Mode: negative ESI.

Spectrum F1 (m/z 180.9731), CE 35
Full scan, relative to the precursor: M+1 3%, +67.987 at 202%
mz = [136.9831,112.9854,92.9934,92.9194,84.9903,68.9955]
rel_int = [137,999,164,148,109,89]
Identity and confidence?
Reads as inorganic or metal-containing ion. Eluted at 8.1 min.

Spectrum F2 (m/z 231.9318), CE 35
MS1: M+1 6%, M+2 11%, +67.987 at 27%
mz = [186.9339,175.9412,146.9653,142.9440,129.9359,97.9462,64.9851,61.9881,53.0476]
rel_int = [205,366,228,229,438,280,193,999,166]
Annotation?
Reads as inorganic or metal-containing ion. Eluted at 8.1 min.

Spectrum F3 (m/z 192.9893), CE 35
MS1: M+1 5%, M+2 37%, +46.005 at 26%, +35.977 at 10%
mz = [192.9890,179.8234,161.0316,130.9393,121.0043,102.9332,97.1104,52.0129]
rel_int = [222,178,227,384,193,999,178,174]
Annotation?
Reads as inorganic or metal-containing ion. Eluted at 8.1 min.

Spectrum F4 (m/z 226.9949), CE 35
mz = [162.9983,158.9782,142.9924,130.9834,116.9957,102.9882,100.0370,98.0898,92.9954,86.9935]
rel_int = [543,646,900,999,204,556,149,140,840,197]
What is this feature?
Ion formula C5H2F7O2-; adduct and structure open. Some main peaks are unassigned, so the spectrum may be mixed. The spectrum may be mixed. Eluted at 8.1 min.

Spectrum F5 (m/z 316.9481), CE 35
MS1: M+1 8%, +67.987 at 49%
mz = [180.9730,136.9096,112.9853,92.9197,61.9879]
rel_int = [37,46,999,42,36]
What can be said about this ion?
Reads as inorganic or metal-containing ion. Eluted at 8.1 min.

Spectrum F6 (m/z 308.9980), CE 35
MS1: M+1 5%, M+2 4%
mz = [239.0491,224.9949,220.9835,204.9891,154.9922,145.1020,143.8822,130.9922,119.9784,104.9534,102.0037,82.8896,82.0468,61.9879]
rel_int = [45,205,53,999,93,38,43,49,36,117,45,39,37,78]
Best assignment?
Ion C7H5F7NaO4-, likely [M-H+HCOONa]- of C6H5F7O2; structure open. Another ion of the same compound would help confirm this. Eluted at 8.1 min.
Annotated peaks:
  224.9949 C6H3F5NaO2-

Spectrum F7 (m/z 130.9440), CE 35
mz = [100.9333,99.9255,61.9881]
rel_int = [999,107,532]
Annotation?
Reads as inorganic or metal-containing ion. Eluted at 8.1 min.

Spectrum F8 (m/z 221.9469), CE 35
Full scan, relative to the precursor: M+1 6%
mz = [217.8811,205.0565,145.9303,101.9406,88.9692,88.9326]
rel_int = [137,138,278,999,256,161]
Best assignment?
Reads as inorganic or metal-containing ion. Eluted at 8.1 min.

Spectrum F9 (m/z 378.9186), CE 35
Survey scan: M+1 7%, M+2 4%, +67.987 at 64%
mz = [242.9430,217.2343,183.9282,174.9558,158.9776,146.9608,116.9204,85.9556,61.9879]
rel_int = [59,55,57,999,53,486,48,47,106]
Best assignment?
Reads as inorganic or metal-containing ion. Eluted at 8.1 min.

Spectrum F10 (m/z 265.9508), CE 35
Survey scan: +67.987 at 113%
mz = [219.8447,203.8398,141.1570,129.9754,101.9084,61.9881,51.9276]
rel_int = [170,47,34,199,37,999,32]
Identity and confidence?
Likely salt cluster ion: C3H3NO9Na3-. Eluted at 8.1 min.

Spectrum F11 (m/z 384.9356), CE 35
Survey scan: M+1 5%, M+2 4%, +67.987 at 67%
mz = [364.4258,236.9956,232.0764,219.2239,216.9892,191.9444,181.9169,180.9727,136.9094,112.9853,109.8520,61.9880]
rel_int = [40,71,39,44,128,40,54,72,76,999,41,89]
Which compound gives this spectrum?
Likely salt cluster ion: C6O6F9Na2-. Eluted at 8.1 min.

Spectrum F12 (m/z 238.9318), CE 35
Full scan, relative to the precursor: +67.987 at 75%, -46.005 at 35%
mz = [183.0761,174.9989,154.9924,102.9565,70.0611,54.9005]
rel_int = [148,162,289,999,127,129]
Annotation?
Likely salt cluster ion: C3H3O6ClNa3-. A better scan would help confirm this. Eluted at 8.1 min.

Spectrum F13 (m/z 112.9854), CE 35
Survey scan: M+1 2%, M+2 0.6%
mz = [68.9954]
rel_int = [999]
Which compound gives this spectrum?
[M-H]- of C2HF3O2; best candidate, uncertain: Trifluoroacetic acid, O=C(O)C(F)(F)F. Eluted at 8.1 min.
Annotated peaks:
  68.9954 CF3-
Possible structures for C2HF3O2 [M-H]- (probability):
  Trifluoroacetic acid, O=C(O)C(F)(F)F (0.51)
  something else (0.49)

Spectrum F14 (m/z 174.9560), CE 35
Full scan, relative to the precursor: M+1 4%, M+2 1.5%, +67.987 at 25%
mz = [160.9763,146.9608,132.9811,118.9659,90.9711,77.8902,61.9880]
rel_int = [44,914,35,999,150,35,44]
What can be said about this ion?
Likely calcium adduct ion: CaC3H3O6-. Eluted at 8.1 min.

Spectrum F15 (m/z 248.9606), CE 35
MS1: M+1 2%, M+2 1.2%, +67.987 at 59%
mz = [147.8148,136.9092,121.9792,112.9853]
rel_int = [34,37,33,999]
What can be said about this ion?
Reads as inorganic or metal-containing ion. Eluted at 8.1 min.

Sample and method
Organism: Vibrio cholerae
Instrument: Thermo Fusion Orbitrap
Method: rp neg
Strain: N16961 background
Material: bacterial cells
This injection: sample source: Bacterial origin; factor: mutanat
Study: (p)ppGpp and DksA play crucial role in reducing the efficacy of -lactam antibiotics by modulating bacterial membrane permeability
